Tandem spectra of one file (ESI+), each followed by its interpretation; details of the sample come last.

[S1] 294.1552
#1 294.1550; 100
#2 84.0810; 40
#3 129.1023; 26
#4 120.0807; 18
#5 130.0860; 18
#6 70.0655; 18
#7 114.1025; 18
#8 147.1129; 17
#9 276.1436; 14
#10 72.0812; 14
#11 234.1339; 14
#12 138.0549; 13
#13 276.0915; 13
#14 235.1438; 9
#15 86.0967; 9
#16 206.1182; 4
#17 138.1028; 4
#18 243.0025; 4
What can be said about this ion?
Ion formula probably C12H24NO7+. Another ion of the same compound would help confirm this. RT 0.3 min.
Peak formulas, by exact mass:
- 70.0655 = C4H8N+
- 72.0812 = C4H10N+
- 84.0810 = C5H10N+
- 86.0967 = C5H12N+
- 120.0807 = C8H10N+
- 130.0860 = C6H12NO2+
- 138.0549 = C7H8NO2+
- 234.1339 = C10H20NO5+
- 276.1436 = C12H22NO6+
- 294.1550 = C12H24NO7+ precursor

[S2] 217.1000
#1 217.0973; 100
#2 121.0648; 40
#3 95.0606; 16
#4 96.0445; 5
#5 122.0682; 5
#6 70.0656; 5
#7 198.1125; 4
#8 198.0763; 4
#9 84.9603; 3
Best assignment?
Ion C12H13N2O2+, likely [M+H]+ of C12H12N2O2; structure open. RT 0.7 min.
Peak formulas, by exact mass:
- 70.0656 = C4H8N+
- 95.0606 = C5H7N2+
- 96.0445 = C5H6NO+
- 121.0648 = C8H9O+
- 217.0973 = C12H13N2O2+ precursor

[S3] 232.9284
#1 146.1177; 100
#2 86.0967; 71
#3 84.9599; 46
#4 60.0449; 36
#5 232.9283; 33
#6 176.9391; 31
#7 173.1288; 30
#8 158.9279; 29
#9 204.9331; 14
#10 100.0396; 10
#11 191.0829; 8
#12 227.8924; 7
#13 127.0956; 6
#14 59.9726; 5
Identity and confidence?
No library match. No formula scored well. Neutral losses: CO to 204.9331, C2H2O3 to 158.9279. RT 1.8 min.

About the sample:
Source: Rattus norvegicus
MS platform: Q Exactive
Preparation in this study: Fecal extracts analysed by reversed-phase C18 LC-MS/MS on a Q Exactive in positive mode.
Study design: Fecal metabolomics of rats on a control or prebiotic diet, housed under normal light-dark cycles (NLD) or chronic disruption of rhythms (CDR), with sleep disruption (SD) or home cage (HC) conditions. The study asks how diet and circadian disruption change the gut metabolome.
Material: feces
Setting: normal light-dark cycle
Treatment: control diet
Dataset: ONR Primary - Rat - fecal
Keywords: ONR, Stool, metabolomics, sleep, GNPS
